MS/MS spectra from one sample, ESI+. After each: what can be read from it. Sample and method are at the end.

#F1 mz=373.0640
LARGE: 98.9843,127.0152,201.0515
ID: Candidate ion formulas, none certain: C16H18N2NaO3S2+, score 0.20; C10H18N2O11P+, score 0.09. It comes off at 2.3 min.

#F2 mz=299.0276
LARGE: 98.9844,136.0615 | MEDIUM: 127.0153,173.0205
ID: By mass alone: 136.0615 C5H6N5+. Possible markers: 136.0615 (protonated adenine). Candidate ion formulas, none certain: C9H8ClN6O4+, score 0.18. It comes off at 2.3 min.

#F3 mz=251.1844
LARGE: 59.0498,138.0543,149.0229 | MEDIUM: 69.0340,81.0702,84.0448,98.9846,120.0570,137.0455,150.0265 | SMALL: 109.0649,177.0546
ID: By mass alone: 137.0455 C5H5N4O+, 84.0448 C4H6NO+, 81.0702 C6H9+, 59.0498 C3H7O+. It comes off at 2.3 min.

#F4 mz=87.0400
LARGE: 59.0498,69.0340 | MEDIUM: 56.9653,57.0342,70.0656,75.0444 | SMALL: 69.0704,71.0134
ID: No confident match or formula. It comes off at 2.2 min.

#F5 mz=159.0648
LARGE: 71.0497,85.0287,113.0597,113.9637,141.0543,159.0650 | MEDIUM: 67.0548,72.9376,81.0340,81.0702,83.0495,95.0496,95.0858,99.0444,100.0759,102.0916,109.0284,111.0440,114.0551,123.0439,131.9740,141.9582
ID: Likely formula C7H10O4 ([M+H]+, ion C7H11O4+). It comes off at 2.2 min.
Annotated peaks: 159.0650: precursor; 141.0543: C7H9O3+ loss of H2O; 123.0439: C7H7O2+ loss of 2 H2O; 113.0597: C6H9O2+ loss of CH2O2; 111.0440: C6H7O2+ loss of CH4O2; 109.0284: C6H5O2+ loss of CH6O2; 99.0444: C5H7O2+ loss of C2H4O2; 95.0496: C6H7O+ loss of CH2O2 + H2O; 85.0287: C4H5O2+ loss of C3H6O2; 83.0495: C5H7O+ loss of C2H4O3; 81.0702: C6H9+ loss of CH2O4; 81.0340: C5H5O+ loss of C2H6O3; 71.0497: C4H7O+ loss of C3H4O3; 67.0548: C5H7+ loss of C2H4O4

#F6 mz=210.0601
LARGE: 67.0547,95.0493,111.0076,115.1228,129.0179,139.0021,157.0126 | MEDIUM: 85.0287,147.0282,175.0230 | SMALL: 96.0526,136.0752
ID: Likely Citric acid, O=C(O)CC(O)(CC(=O)O)C(=O)O (C6H8O7, [M+NH4]+). Class: Carboxylic acids and derivatives. It comes off at 2.3 min.
Candidates for C6H8O7 [M+NH4]+, with the chance of each: Citric acid, O=C(O)CC(O)(CC(=O)O)C(=O)O 72%; 2-(dioxiran-3-ylmethyl)-2-hydroxybutanedioic acid, O=C(O)CC(O)(CC1OO1)C(=O)O 6%; 2-[(3R)-3,5,5-trihydroxy-2-oxooxolan-3-yl]acetic acid, O=C(O)CC1(O)CC(O)(O)OC1=O 4%; 2-(1-hydroperoxyethenyl)-2-hydroxybutanedioic acid, C=C(OO)C(O)(CC(=O)O)C(=O)O 3%; not listed 15%
Annotated peaks: 175.0230: C6H7O6+ loss of H2O + NH3; 157.0126: C6H5O5+ loss of 2 H2O + NH3; 147.0282: C5H7O5+ loss of CH5NO2; 129.0179: C5H5O4+ loss of CH7NO3; 111.0076: C5H3O3+ loss of CH9NO4; 85.0287: C4H5O2+; 67.0547: C5H7+

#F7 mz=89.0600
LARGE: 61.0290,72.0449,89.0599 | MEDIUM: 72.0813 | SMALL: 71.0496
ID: Likely formula C4H8O2 ([M+H]+, ion C4H9O2+). Much of the strong signal is not assigned to this ion. It comes off at 2.3 min.

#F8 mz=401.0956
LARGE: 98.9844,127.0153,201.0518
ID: Ion formula probably C10H27O12P2+. It comes off at 2.3 min.
Candidates for C5H13O6P [2M+H]+, with the chance of each: 2,3-dihydroxypropyl ethyl hydrogen phosphate, CCOP(=O)(O)OCC(O)CO 30%; 1,3-dihydroxypropan-2-yl ethyl hydrogen phosphate, CCOP(=O)(O)OC(CO)CO 19%; not listed 51%
Annotated peaks: 201.0518: C5H14O6P+; 127.0153: C2H8O4P+; 98.9844: H4O4P+

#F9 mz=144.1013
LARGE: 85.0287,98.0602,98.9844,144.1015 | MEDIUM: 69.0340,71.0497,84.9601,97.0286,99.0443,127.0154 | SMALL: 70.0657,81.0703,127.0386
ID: Ion formula probably C7H14NO2+. It comes off at 2.3 min.

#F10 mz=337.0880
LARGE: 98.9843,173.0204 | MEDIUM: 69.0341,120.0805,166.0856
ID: By mass alone: 120.0805 C8H10N+, 69.0341 C4H5O+. It comes off at 2.2 min.

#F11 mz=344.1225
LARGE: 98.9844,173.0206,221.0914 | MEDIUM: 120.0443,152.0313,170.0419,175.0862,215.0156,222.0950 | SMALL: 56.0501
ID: Candidate ion formulas, none certain: C13H24NNaO6P+, score 0.09. It comes off at 2.2 min.

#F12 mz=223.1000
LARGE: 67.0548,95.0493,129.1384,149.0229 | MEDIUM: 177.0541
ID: By mass alone: 67.0548 C5H7+. It comes off at 2.2 min.

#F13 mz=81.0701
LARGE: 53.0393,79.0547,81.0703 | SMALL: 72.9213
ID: Composition C6H9+; not identified further. It comes off at 2.3 min.

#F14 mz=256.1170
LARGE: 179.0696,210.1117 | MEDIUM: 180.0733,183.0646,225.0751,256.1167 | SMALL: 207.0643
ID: [M+H]+ of C12H17NO5; best candidate, uncertain: CNC(Cc1cc(OC)c(O)c(OC)c1)C(=O)O. Class: Carboxylic acids and derivatives. It comes off at 2.3 min.
Candidates for C12H17NO5 [M+H]+, with the chance of each: CNC(Cc1cc(OC)c(O)c(OC)c1)C(=O)O 64%; not listed 36%
Annotated peaks: 256.1167: precursor; 225.0751: C11H13O5+ loss of CH5N; 210.1117: C11H16NO3+ loss of CH2O2; 207.0643: C11H11O4+ loss of CH7NO; 183.0646: C9H11O4+ loss of C3H7NO; 179.0696: C10H11O3+ loss of C2H7NO2

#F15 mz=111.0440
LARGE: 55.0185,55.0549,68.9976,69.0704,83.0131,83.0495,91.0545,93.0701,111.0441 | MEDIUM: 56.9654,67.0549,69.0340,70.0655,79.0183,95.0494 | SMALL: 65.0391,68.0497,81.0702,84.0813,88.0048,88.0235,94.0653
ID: Losses from the precursor: CO to 83.0495, C2H4 to 83.0131, C3H6 to 68.9976, CO2 to 67.0549. By mass alone: 95.0494 C6H7O+, 83.0495 C5H7O+, 83.0131 C4H3O2+, 79.0183 C5H3O+, 69.0340 C4H5O+, 65.0391 C5H5+, 55.0549 C4H7+. It comes off at 2.3 min.

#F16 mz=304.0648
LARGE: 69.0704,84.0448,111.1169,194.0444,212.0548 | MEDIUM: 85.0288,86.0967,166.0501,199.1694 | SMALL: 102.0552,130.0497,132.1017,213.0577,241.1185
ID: Ion formula probably C11H14NO9+. It comes off at 2.2 min.
Annotated peaks: 212.0548: C9H10NO5+ loss of C2H4O4; 194.0444: C9H8NO4+; 166.0501: C8H8NO3+; 130.0497: C5H8NO3+; 102.0552: C4H8NO2+; 85.0288: C4H5O2+; 84.0448: C4H6NO+; 69.0704: C5H9+

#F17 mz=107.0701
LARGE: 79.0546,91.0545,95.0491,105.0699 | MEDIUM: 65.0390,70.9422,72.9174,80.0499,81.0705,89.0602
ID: Composition C4H11O3+; not identified further. This scan alone may not settle the call. Much of the strong signal is not assigned to this ion. It comes off at 2.3 min.

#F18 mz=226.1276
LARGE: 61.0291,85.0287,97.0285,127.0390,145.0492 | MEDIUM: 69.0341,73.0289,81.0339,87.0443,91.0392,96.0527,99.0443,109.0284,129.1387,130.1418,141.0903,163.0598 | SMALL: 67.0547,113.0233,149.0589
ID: [M+NH4]+ of C8H16O6; a weak lead is Eleutheroside C, CCOC1OC(CO)C(O)C(O)C1O or something close to it. Class: Organooxygen compounds. It comes off at 2.2 min.
Candidates for C8H16O6 [M+NH4]+, with the chance of each: Eleutheroside C, CCOC1OC(CO)C(O)C(O)C1O 61%; 5-ethoxy-2-(hydroxymethyl)oxane-3,4,5-triol, CCOC1(O)COC(CO)C(O)C1O 5%; not listed 34%
Annotated peaks: 163.0598: C6H11O5+ loss of C2H9NO; 145.0492: C6H9O4+ loss of C2H11NO2; 127.0390: C6H7O3+ loss of C2H13NO3; 113.0233: C5H5O3+; 109.0284: C6H5O2+; 99.0443: C5H7O2+; 97.0285: C5H5O2+; 91.0392: C3H7O3+; 87.0443: C4H7O2+; 85.0287: C4H5O2+; 81.0339: C5H5O+; 73.0289: C3H5O2+; 69.0341: C4H5O+; 67.0547: C5H7+; 61.0291: C2H5O2+

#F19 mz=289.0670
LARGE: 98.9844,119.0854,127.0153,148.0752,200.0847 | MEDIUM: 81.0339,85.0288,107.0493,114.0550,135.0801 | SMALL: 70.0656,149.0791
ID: Likely formula C8H17O9P ([M+H]+, ion C8H18O9P+). It comes off at 2.2 min.
Candidates for C8H17O9P [M+H]+, with the chance of each: ethyl (2,3,4,5,6-pentahydroxycyclohexyl) hydrogen phosphate, CCOP(=O)(O)OC1C(O)C(O)C(O)C(O)C1O 46%; not listed 54%
Annotated peaks: 127.0153: C2H8O4P+; 107.0493: C7H7O+; 98.9844: H4O4P+; 85.0288: C4H5O2+; 81.0339: C5H5O+

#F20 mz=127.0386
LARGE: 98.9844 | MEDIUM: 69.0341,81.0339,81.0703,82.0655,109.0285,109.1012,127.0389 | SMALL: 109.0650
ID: Composition C6H7O3+; not identified further. Possibly formed in the source. Much of the strong signal is not assigned to this ion. It comes off at 2.2 min.

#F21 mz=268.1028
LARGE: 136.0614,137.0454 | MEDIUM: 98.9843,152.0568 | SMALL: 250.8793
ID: Likely Adenosine, Nc1ncnc2c1ncn2C1OC(CO)C(O)C1O (C10H13N5O4, [M+H]+). Class: Purine nucleosides. It comes off at 2.2 min.
Candidates for C10H13N5O4 [M+H]+, with the chance of each: Adenosine, Nc1ncnc2c1ncn2C1OC(CO)C(O)C1O 78%; not listed 22%
Annotated peaks: 152.0568: C5H6N5O+; 137.0454: C5H5N4O+; 136.0614: C5H6N5+ protonated adenine

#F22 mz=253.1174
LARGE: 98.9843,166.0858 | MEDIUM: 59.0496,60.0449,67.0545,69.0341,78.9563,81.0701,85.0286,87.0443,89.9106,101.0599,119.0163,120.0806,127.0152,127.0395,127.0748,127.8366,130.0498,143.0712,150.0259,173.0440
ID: Composition C12H17N2O4+; not identified further. This scan alone may not settle the call. Much of the strong signal is not assigned to this ion. It comes off at 2.2 min.

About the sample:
Organisms in the study include: Bacteria, Fungi
MS platform: Q Exactive Plus
Study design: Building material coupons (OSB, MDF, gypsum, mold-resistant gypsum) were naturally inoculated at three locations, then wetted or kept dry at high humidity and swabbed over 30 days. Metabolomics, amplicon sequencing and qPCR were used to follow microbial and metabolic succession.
Material: building material coupon swab
Setting: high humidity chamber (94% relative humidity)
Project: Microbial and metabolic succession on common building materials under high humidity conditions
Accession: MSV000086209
